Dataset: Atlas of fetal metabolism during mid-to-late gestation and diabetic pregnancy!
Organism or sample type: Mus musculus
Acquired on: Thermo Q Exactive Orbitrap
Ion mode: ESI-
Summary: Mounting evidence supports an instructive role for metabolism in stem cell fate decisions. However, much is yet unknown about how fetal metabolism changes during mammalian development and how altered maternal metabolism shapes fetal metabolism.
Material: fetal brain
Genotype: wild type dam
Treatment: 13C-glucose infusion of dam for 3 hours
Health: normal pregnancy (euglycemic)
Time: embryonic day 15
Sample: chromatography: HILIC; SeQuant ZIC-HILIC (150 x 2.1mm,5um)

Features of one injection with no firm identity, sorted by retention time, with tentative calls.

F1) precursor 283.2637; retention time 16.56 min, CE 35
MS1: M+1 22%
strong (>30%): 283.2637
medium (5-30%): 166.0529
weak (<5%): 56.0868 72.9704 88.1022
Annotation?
Composition C18H35O2-; not identified further.

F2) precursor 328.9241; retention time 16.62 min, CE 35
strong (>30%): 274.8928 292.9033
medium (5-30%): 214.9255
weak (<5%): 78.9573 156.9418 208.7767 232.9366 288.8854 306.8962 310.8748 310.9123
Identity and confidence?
Likely inorganic or metal-containing ion. Estimated probability 0.80.

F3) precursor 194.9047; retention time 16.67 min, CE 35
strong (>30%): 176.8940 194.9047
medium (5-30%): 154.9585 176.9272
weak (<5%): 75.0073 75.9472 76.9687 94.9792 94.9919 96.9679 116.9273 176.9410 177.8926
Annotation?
Likely inorganic or metal-containing ion. Estimated probability 0.80.

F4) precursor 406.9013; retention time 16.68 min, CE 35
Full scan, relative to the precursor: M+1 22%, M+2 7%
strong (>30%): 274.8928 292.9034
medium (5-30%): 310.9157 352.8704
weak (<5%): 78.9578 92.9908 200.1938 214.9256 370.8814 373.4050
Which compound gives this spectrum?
Likely inorganic or metal-containing ion. Estimated probability 0.80.

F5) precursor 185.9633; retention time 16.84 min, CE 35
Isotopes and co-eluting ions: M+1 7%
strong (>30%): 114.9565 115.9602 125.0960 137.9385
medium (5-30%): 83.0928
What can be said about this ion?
Likely inorganic or metal-containing ion. Estimated probability 0.80.

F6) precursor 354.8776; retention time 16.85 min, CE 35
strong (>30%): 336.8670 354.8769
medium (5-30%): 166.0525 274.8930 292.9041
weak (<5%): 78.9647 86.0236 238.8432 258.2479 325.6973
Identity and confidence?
Likely inorganic or metal-containing ion. Estimated probability 0.80.

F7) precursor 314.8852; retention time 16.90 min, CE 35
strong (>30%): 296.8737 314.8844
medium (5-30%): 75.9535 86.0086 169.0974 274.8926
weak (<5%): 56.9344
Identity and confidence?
Likely inorganic or metal-containing ion. This scan alone may not settle the call. Estimated probability 0.78.

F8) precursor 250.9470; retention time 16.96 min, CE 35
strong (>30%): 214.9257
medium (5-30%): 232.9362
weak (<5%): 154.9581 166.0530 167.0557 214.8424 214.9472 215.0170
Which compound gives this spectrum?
Likely inorganic or metal-containing ion. Estimated probability 0.80.

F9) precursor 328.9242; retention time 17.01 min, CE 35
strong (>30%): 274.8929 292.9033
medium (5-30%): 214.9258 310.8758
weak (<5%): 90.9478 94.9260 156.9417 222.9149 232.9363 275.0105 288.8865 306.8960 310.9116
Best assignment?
Likely inorganic or metal-containing ion. Estimated probability 0.80.

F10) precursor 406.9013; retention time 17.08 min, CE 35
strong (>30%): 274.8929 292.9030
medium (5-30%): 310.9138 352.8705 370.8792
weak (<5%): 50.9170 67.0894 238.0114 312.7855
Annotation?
Likely inorganic or metal-containing ion. Estimated probability 0.80.

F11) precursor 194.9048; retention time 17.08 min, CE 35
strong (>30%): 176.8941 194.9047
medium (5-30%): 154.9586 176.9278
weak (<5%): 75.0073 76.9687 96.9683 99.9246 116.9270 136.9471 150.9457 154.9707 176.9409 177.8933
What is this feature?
Likely inorganic or metal-containing ion. Estimated probability 0.80.

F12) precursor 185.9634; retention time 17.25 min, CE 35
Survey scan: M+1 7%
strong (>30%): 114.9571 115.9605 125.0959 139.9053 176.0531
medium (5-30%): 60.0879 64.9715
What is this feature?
Likely inorganic or metal-containing ion. This scan alone may not settle the call. Estimated probability 0.78.

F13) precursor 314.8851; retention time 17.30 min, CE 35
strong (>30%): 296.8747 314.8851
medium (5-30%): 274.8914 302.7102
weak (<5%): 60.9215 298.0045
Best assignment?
Likely inorganic or metal-containing ion. This scan alone may not settle the call. Estimated probability 0.78.

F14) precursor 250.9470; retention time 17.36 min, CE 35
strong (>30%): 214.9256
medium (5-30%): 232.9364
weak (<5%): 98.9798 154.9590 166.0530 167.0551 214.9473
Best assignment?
Likely inorganic or metal-containing ion. Estimated probability 0.80.

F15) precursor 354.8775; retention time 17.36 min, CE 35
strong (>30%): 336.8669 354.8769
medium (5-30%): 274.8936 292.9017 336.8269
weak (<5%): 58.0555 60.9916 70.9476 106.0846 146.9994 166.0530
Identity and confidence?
Likely inorganic or metal-containing ion. Estimated probability 0.80.
